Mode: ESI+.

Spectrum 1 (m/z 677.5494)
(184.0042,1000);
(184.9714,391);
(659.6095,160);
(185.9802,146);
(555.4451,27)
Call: Reads as inorganic or metal-containing ion. A better scan would help confirm this. Estimated probability 0.78. RT = 2665 s

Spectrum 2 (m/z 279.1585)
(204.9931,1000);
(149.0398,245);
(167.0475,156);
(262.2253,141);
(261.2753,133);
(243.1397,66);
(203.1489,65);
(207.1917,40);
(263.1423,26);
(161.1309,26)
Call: Ion formula probably C16H23O4+. A better scan would help confirm this. Some main peaks are unassigned, so the spectrum may be mixed. RT = 2603 s

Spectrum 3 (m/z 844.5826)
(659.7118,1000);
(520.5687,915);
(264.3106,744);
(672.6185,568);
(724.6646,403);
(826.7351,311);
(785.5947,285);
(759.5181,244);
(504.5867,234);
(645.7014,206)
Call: Ion formula probably C49H83NO8P+. RT = 2743 s

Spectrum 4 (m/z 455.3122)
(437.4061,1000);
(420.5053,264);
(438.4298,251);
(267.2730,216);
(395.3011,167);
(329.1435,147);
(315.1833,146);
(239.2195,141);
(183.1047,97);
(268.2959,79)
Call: Ion formula probably C27H44NaO4+. This ion alone may not settle the call. RT = 2673 s

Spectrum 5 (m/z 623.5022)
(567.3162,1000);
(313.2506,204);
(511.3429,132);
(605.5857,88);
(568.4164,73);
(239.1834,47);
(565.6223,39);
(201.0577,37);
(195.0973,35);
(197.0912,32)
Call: Ion formula probably C41H67O4+. Some main peaks are unassigned, so the spectrum may be mixed. RT = 2611 s

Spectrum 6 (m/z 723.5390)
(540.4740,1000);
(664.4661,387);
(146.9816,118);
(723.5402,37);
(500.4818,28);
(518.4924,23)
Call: A weak lead: SM 34:2;O2, C39H77N2O6P, [M+Na]+. Estimated probability 0.55. RT = 2751 s.
Peaks:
  146.9816 = C2H5NaO4P+
  540.4740 = C34H63NNaO2+
  664.4661 = C36H68NNaO6P+ loss of C3H9N
  723.5402 = C39H77N2NaO6P+ (precursor)

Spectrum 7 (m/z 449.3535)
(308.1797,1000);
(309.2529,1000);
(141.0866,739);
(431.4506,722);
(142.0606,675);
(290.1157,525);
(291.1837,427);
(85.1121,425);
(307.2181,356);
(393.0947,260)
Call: Low-mass fragments fit 142.0606 C5H8N3O2+. RT = 2664 s

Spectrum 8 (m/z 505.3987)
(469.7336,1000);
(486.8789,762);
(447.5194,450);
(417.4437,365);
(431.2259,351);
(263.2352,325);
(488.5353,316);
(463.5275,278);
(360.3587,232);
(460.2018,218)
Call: Ion formula probably C30H53N2O4+. A better scan would help confirm this. Some main peaks are unassigned, so the spectrum may be mixed. RT = 2736 s

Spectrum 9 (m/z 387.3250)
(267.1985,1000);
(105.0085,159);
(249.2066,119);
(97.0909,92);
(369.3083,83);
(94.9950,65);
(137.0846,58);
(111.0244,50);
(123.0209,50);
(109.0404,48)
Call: Composition C26H43O2+; not identified further. A better scan would help confirm this. Some main peaks are unassigned, so the spectrum may be mixed. RT = 2634 s

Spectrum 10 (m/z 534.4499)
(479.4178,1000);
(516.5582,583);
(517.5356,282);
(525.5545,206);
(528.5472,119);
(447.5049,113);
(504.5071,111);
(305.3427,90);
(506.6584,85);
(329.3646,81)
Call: Composition C33H60NO4+; not identified further. A better scan would help confirm this. Some main peaks are unassigned, so the spectrum may be mixed. RT = 2763 s

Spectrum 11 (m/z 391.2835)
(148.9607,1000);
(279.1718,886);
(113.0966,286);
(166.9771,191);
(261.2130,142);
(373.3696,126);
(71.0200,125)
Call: Ion formula probably C24H39O4+. A better scan would help confirm this. Some main peaks are unassigned, so the spectrum may be mixed. RT = 2627 s

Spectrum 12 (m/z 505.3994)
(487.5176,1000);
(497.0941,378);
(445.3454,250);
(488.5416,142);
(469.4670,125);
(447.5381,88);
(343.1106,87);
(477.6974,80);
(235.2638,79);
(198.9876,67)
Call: Ion formula probably C30H53N2O4+. A better scan would help confirm this. RT = 2612 s

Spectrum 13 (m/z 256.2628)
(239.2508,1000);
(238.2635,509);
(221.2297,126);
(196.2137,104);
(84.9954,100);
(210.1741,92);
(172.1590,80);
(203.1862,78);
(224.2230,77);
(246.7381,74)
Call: Ion formula probably C16H34NO+. Some main peaks are unassigned, so the spectrum may be mixed. RT = 2704 s

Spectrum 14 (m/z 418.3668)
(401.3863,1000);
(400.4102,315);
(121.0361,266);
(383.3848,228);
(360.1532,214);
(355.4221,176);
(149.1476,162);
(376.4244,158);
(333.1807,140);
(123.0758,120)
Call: Ion formula probably C27H48NO2+. RT = 2597 s

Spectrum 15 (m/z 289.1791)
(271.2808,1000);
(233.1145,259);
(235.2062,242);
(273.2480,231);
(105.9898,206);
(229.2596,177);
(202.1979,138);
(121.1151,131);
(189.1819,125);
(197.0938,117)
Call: Ion formula probably C18H25O3+. A better scan would help confirm this. Some main peaks are unassigned, so the spectrum may be mixed. RT = 2717 s

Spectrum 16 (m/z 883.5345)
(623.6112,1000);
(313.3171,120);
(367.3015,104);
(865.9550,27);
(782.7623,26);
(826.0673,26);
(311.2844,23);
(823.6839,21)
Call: A weak lead: PI 38:6, C47H79O13P, [M+H]+. A better scan would help confirm this. Estimated probability 0.53. RT = 2593 s

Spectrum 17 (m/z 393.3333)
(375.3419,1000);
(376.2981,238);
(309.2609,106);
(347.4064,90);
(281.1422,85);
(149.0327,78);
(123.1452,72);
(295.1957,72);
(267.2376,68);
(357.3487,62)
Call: Ion formula probably C25H45O3+. A better scan would help confirm this. Some main peaks are unassigned, so the spectrum may be mixed. RT = 2620 s

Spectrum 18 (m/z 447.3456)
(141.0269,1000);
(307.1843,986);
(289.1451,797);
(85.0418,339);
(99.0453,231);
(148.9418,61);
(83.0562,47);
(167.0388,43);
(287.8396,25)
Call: Likely formula C28H46O4 ([M+H]+, ion C28H47O4+). Some main peaks are unassigned, so the spectrum may be mixed. RT = 2703 s

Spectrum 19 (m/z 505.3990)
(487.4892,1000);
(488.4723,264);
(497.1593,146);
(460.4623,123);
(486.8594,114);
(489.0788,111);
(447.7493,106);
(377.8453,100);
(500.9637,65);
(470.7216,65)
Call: Ion formula probably C30H53N2O4+. A better scan would help confirm this. RT = 2670 s

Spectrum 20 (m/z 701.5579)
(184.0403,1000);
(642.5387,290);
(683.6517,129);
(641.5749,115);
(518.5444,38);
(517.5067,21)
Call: Likely the lipid SM 34:2;O2 (C39H77N2O6P, [M+H]+). A better scan would help confirm this. Estimated probability 0.86. RT = 2739 s

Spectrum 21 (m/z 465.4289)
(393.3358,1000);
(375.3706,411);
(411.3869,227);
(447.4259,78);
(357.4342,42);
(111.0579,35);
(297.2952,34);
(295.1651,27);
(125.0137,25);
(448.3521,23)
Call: Ion formula probably C30H57O3+. This ion alone may not settle the call. Estimated probability 0.60. RT = 2684 s.
Peaks:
  393.3358 = C25H45O3+ loss of C5H12

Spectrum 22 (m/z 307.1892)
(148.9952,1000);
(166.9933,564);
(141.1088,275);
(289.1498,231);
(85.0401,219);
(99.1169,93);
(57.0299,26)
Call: Composition C18H27O4+; not identified further. A better scan would help confirm this. Some main peaks are unassigned, so the spectrum may be mixed. RT = 2690 s

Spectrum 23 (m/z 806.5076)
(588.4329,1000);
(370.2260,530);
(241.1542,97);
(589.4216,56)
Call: Likely formula C48H69N3O6 ([M+Na]+, ion C48H69N3NaO6+). Likely class: Benzene and substituted derivatives. A better scan would help confirm this. Estimated probability 0.75. RT = 2734 s.
Peaks:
  241.1542 = C12H21N2O3+
Chance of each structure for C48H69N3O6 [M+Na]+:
  Irganox 3114, CC(C)(C)c1cc(Cn2c(=O)n(Cc3cc(C(C)(C)C)c(O)c(C(C)(C)C)c3)c(=O)n(Cc3cc(C(C)(C)C)c(O)c(C(C)(C)C)c3)c2=O)cc(C(C)(C)C)c1O (30%)
  not listed (70%)

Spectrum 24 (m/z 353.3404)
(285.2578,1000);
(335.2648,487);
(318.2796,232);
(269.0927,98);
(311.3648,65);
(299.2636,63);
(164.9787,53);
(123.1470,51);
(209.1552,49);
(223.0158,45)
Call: Ion formula probably C23H45O2+. A better scan would help confirm this. Some main peaks are unassigned, so the spectrum may be mixed. RT = 2604 s

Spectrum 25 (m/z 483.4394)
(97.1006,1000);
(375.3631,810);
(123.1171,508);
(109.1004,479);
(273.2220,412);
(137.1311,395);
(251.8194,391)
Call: Ion formula probably C30H59O4+. RT = 2706 s

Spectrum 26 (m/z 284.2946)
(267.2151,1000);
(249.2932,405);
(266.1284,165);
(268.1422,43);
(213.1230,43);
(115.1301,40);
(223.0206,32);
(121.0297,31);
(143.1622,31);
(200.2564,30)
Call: Ion formula probably C18H38NO+. Some main peaks are unassigned, so the spectrum may be mixed. RT = 2625 s

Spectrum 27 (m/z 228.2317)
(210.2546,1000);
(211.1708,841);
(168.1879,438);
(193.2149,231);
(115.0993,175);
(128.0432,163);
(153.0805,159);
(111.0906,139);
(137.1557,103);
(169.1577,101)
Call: Ion formula probably C14H30NO+. A better scan would help confirm this. Some main peaks are unassigned, so the spectrum may be mixed. RT = 2633 s

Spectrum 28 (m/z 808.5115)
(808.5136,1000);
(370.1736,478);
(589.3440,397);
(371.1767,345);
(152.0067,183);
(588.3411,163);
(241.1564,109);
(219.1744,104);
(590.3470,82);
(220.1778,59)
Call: Ion formula probably C48H69N3NaO6+. What was isolated is the M+2 isotope of that ion. Estimated probability 0.59. RT = 2743 s

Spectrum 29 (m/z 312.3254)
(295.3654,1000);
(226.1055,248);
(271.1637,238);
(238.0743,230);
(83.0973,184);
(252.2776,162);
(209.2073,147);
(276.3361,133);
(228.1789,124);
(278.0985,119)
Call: Ion formula probably C20H42NO+. A better scan would help confirm this. Some main peaks are unassigned, so the spectrum may be mixed. RT = 2599 s

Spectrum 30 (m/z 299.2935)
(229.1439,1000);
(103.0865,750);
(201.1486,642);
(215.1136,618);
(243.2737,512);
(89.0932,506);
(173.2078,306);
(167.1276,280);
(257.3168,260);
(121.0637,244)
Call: Composition C19H39O2+; not identified further. A better scan would help confirm this. Some main peaks are unassigned, so the spectrum may be mixed. RT = 2727 s

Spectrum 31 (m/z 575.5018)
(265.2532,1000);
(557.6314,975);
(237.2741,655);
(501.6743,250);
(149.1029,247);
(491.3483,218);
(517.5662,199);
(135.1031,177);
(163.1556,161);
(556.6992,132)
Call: Ion formula probably C37H67O4+. RT = 2590 s

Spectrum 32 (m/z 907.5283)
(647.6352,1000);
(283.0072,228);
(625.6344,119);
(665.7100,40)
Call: Composition C47H81NaO13P+; not identified further. A better scan would help confirm this. Some main peaks are unassigned, so the spectrum may be mixed. RT = 2693 s

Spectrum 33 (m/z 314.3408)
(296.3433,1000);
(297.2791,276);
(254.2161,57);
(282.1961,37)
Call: Ion formula probably C20H44NO+. A better scan would help confirm this. Some main peaks are unassigned, so the spectrum may be mixed. RT = 2700 s

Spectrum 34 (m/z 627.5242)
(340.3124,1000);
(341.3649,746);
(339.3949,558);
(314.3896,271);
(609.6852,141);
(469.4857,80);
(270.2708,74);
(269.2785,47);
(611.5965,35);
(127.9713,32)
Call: Ion formula probably C41H69O4+. What was isolated is the M+2 isotope of that ion. RT = 2726 s

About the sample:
Sample origin: Homo sapiens
Mass spectrometer: LTQ Orbitrap Velos
This injection: time: 7 hours; method: lipidomics, positive mode; treatment: mock infection; material: Calu-3 2B4 cells
Data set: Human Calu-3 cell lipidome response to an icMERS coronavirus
